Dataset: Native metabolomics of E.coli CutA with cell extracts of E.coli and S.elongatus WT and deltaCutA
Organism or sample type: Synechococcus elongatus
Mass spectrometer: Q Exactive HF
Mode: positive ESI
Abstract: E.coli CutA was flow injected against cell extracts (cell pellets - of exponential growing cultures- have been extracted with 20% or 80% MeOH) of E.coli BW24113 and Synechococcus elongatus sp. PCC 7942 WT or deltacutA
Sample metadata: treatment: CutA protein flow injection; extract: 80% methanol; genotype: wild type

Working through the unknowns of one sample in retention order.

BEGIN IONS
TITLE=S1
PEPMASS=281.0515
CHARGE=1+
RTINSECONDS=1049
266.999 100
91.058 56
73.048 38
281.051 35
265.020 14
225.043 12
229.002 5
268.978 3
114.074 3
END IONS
Likely siloxane background ion.

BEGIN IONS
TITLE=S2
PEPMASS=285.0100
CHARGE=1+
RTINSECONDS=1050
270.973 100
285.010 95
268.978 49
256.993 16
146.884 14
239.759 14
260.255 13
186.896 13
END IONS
Likely inorganic or metal-containing ion.

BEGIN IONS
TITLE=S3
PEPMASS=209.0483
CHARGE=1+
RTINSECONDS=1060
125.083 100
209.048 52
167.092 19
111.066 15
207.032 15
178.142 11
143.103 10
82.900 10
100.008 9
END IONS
Likely siloxane background ion. A better scan would help confirm this.

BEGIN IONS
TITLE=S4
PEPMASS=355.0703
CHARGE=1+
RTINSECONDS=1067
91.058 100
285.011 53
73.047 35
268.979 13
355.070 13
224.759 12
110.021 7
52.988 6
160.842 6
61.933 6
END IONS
Likely siloxane background ion.

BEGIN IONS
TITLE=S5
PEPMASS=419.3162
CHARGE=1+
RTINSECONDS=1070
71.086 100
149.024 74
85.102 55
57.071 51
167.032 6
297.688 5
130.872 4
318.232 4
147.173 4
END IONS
Candidate ion formulas, none certain: C26H43O4+ (score 0.85, explains 59%). Top candidate: [M+H]+ of C26H42O4. Assuming C26H43O4+: fragments: 149.024 C8H5O3+, 85.102 C6H13+, 71.086 C5H11+, 57.071 C4H9+.

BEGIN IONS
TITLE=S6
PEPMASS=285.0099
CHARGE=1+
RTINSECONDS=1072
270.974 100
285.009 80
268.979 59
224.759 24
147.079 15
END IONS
Likely inorganic or metal-containing ion. A better scan would help confirm this.
